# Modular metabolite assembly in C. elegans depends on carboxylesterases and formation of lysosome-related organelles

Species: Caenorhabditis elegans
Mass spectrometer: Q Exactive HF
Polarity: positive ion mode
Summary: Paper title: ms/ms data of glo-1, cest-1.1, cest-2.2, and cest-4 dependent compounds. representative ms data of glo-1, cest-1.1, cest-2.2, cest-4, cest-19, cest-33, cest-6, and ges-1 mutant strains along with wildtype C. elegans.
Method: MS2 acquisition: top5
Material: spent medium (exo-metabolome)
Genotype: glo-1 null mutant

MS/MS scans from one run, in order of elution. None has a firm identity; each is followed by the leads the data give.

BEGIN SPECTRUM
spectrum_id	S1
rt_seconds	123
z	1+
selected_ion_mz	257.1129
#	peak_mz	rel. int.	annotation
1	80.050	9
2	82.066	35	C5H8N+
3	86.097	19	C5H12N+
4	97.029	21	C5H5O2+
5	108.045	119	C6H6NO+
6	115.039	14
7	125.071	276	C6H9N2O+
8	126.079	12
9	140.068	11
10	145.133	15
11	149.024	32	C8H5O3+
12	192.066	14
13	196.033	13
14	239.159	13
15	240.087	446	C11H14NO5+ (loss of NH3)
16	257.113	1000	precursor
END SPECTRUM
Tentatively 1-(beta-Ribofuranosyl)-1,4-dihydronicotinamide, NC(=O)C1=CN(C2OC(CO)C(O)C2O)C=CC1 (C11H16N2O5, [M+H]+).
Possible structures for C11H16N2O5 [M+H]+ (probability): 1-(beta-Ribofuranosyl)-1,4-dihydronicotinamide, NC(=O)C1=CN(C2OC(CO)C(O)C2O)C=CC1, p=58%; NC(=O)C1=CN(C2(O)COC(CO)C2O)C=CC1, p=3%; something else, p=39%

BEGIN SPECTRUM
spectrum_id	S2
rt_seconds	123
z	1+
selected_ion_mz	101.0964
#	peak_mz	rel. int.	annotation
1	55.055	743	C4H7+ (loss of C2H6O)
2	56.966	33
3	57.071	41	C4H9+ (loss of C2H4O)
4	58.066	22
5	59.050	92	C3H7O+ (loss of C3H6)
6	59.931	73
7	59.941	27
8	83.086	1000	C6H11+ (loss of H2O)
9	84.082	21
10	101.097	206	precursor
END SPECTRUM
C6H13O+; most likely C6H12O as [M+H]+. No structure assigned.

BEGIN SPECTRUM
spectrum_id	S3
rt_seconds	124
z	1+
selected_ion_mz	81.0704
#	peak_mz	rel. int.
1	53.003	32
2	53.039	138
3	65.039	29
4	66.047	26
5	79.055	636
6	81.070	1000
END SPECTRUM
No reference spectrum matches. No formula scored well. Precursor loses C2H4 to 53.039. Fragments with one fitting formula: 79.055 C6H7+.

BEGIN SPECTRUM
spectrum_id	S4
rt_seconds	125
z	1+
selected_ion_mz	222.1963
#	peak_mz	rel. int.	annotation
1	69.071	13
2	72.081	13
3	86.097	180	C5H12N+
4	92.031	10
5	98.097	21	C6H12N+
6	136.062	213
7	137.065	15
8	137.107	470	C8H13N2+ (loss of C5H11N)
9	151.123	16
10	170.914	29
11	188.925	33
12	193.930	68
13	211.940	27
14	222.196	1000	precursor
END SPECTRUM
Ion formula probably C13H24N3+. This spectrum alone may not be enough to confirm it.

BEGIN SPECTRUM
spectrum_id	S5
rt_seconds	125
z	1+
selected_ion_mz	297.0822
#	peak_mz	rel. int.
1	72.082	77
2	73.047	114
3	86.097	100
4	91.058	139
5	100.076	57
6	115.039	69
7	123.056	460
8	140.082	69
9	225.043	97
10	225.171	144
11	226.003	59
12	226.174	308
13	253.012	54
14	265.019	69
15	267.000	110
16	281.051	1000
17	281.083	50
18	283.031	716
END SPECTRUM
Likely metal adduct ion.

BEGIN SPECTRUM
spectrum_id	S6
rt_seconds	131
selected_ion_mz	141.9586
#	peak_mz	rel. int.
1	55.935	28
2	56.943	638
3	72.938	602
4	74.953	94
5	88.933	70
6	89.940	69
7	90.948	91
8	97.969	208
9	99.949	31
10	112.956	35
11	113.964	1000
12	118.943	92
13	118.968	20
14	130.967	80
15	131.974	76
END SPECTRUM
Likely inorganic or metal-containing ion.

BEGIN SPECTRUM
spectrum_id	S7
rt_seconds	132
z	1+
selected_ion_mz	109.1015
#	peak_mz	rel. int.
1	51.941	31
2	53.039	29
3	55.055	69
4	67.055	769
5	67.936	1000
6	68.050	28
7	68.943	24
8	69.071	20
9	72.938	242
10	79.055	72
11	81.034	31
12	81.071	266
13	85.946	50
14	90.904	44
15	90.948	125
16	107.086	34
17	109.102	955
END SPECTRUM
The ion is C8H13+.

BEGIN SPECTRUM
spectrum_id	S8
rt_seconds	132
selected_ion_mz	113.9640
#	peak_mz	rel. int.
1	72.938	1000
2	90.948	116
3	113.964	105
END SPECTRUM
Likely inorganic or metal-containing ion.

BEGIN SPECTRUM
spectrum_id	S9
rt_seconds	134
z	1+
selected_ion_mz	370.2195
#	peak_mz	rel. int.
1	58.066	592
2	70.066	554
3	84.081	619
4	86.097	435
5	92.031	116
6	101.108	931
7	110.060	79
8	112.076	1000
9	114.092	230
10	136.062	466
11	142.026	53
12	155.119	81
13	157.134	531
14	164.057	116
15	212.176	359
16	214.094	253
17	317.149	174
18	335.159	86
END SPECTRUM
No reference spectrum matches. No formula scored well. Fragments with one fitting formula: 157.134 C8H17N2O+, 136.062 C5H6N5+, 114.092 C6H12NO+, 112.076 C6H10NO+, 110.060 C6H8NO+, 101.108 C5H13N2+, 86.097 C5H12N+, 84.081 C5H10N+, 70.066 C4H8N+. Often a marker: 136.062 (protonated adenine), 86.097 (leucine or isoleucine immonium), 84.081 (lysine or pipecolate immonium); isomers are possible.

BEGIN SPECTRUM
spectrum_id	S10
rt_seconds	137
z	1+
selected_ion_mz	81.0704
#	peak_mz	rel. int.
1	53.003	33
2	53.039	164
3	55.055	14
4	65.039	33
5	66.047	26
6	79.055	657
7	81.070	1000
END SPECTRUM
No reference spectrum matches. No formula scored well. Precursor loses C2H4 to 53.039. Fragments with one fitting formula: 79.055 C6H7+.

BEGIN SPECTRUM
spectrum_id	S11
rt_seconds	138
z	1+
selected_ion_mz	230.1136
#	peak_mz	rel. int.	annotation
1	70.066	67	C4H8N+
2	74.061	214	C3H8NO+
3	86.061	123	C4H8NO+
4	86.097	125	C5H12N+
5	87.045	104	C4H7O2+
6	100.076	1000	C5H10NO+
7	103.123	60
8	111.056	79	C5H7N2O+
9	112.051	101	C4H6N3O+
10	114.092	128	C6H12NO+
11	115.087	59	C5H11N2O+
12	128.071	63	C6H10NO2+
13	159.076	74	C6H11N2O3+ (loss of C3H5NO)
14	180.077	453	C8H10N3O2+ (loss of CH6O2)
15	184.108	130	C8H14N3O2+ (loss of CH2O2)
16	198.087	481	C8H12N3O3+ (loss of CH4O)
17	213.160	71
18	230.114	878	precursor
END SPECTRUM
C9H16N3O4+; most likely C9H15N3O4 as [M+H]+. No structure assigned.

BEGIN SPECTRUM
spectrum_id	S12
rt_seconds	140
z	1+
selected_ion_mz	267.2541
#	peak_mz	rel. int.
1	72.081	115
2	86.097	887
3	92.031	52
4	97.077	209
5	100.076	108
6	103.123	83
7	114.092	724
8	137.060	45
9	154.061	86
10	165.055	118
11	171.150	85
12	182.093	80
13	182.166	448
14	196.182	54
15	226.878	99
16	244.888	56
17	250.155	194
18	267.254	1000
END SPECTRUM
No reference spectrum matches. No formula scored well. Fragments with one fitting formula: 103.123 C5H15N2+, 97.077 C5H9N2+, 86.097 C5H12N+, 72.081 C4H10N+. Often a marker: 86.097 (leucine or isoleucine immonium); isomers are possible.

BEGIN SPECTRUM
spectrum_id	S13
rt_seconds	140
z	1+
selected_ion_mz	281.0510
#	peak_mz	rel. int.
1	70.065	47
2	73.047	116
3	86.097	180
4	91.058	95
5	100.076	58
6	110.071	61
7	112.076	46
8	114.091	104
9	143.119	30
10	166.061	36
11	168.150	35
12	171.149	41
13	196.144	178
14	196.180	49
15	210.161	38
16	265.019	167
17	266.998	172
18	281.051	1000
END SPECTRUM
Likely siloxane background ion. This scan alone may not settle the call.

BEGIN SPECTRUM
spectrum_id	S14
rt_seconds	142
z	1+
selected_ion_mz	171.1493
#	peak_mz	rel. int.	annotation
1	58.066	46	C3H8N+
2	72.045	102	C3H6NO+ (loss of C6H13N)
3	72.081	90	C4H10N+ (loss of C5H9NO)
4	72.938	67
5	84.081	59	C5H10N+ (loss of C4H9NO)
6	86.097	147	C5H12N+ (loss of C4H7NO)
7	89.072	147	C3H9N2O+ (loss of C6H10)
8	100.076	604	C5H10NO+ (loss of C4H9N)
9	111.092	102	C6H11N2+ (loss of C3H8O)
10	112.112	60	C7H14N+ (loss of C2H5NO)
11	127.908	46
12	131.974	79
13	139.086	76
14	141.970	327
15	147.957	63
16	147.969	52
17	153.102	46
18	171.149	1000	precursor
END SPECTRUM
C9H19N2O+; most likely C9H18N2O as [M+H]+. No structure assigned.

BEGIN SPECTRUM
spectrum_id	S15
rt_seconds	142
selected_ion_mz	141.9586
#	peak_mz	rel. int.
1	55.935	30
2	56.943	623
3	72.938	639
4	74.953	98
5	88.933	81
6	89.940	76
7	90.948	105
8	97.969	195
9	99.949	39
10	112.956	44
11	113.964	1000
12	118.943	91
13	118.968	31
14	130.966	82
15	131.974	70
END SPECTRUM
Likely inorganic or metal-containing ion.

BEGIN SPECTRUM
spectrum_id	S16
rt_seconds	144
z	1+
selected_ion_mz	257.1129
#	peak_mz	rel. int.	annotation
1	82.066	37	C5H8N+
2	84.960	19
3	97.029	16
4	108.045	136	C6H6NO+
5	125.071	222	C6H9N2O+
6	126.079	15
7	149.024	35	C8H5O3+
8	192.066	16
9	240.087	466	C11H14NO5+ (loss of NH3)
10	257.113	1000	precursor
END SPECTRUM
Tentatively 1-(beta-Ribofuranosyl)-1,4-dihydronicotinamide, NC(=O)C1=CN(C2OC(CO)C(O)C2O)C=CC1 (C11H16N2O5, [M+H]+).
Possible structures for C11H16N2O5 [M+H]+ (probability): 1-(beta-Ribofuranosyl)-1,4-dihydronicotinamide, NC(=O)C1=CN(C2OC(CO)C(O)C2O)C=CC1, p=59%; NC(=O)C1=CN(C2(O)COC(CO)C2O)C=CC1, p=3%; something else, p=38%

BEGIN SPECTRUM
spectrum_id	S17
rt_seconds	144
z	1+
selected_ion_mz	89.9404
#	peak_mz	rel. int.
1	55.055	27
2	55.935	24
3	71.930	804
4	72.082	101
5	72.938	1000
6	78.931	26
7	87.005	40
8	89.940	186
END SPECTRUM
Likely inorganic or metal-containing ion.

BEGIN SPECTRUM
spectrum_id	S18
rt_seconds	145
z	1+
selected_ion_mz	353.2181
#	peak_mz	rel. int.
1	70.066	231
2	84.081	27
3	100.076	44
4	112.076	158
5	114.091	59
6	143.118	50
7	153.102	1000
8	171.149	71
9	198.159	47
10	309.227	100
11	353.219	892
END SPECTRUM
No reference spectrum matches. Tentative formulas, best first: C17H29N4O4+, score 0.68. The first would be C17H28N4O4 as [M+H]+. Assuming C17H29N4O4+: assigned ions: 171.149 C9H19N2O+, 153.102 C8H13N2O+, 143.118 C7H15N2O+, 114.091 C6H12NO+, 112.076 C6H10NO+, 100.076 C5H10NO+, 70.066 C4H8N+.

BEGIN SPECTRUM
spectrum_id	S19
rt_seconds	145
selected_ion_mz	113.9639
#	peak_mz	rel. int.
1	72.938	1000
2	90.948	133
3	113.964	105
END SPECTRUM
Likely inorganic or metal-containing ion.

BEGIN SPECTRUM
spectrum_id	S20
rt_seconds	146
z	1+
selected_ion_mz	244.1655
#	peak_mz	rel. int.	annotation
1	70.066	33
2	72.081	35
3	83.074	29
4	84.081	83	C5H10N+
5	85.077	112	C4H9N2+
6	86.097	90	C5H12N+
7	100.076	57	C5H10NO+
8	113.072	38
9	114.092	275	C6H12NO+
10	166.134	40	C9H16N3+ (loss of C2H6O3)
11	169.991	42
12	198.160	396	C10H20N3O+ (loss of CH2O2)
13	206.889	52
14	208.145	49	C11H18N3O+ (loss of 2 H2O)
15	209.129	30
16	212.103	59
17	226.155	1000	C11H20N3O2+ (loss of H2O)
18	244.166	175	precursor
END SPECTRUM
C11H22N3O3+; most likely C11H21N3O3 as [M+H]+. No structure assigned.

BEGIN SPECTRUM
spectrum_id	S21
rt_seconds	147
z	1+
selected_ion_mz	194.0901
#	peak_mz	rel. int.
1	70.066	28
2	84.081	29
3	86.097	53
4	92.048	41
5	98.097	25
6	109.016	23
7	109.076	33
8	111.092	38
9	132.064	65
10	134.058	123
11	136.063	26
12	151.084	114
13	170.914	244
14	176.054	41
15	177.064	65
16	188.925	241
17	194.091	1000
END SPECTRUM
Ion formula probably C7H13N3NaO2+. This scan alone may not settle the call.

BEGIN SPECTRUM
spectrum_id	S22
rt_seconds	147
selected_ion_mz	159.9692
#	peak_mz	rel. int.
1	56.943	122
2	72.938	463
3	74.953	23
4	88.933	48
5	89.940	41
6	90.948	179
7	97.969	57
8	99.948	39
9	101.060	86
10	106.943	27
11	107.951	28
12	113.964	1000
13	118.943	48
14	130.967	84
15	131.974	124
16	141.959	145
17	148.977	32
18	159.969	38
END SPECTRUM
Likely inorganic or metal-containing ion.

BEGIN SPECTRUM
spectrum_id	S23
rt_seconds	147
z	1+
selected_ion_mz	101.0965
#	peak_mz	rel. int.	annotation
1	55.055	633	C4H7+ (loss of C2H6O)
2	56.943	52
3	57.071	29
4	59.050	113	C3H7O+ (loss of C3H6)
5	59.931	157
6	59.941	24
7	72.938	144
8	83.086	1000	C6H11+ (loss of H2O)
9	90.948	43
10	101.097	208	precursor
END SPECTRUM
C6H13O+; most likely C6H12O as [M+H]+. No structure assigned.

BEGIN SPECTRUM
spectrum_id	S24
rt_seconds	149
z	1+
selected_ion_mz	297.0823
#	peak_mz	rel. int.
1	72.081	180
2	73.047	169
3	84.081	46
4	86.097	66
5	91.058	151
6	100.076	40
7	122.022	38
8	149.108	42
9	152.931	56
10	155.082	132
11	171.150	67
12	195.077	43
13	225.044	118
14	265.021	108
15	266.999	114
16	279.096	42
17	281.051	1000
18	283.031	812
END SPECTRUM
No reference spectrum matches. No formula scored well. Fragments with one fitting formula: 86.097 C5H12N+, 72.081 C4H10N+.

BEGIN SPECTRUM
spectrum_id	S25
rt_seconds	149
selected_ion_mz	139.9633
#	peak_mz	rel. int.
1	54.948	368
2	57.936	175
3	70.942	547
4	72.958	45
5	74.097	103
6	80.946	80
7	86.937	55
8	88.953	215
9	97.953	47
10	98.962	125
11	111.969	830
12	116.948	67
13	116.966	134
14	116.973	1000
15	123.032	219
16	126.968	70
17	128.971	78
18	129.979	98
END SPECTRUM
Likely inorganic or metal-containing ion.
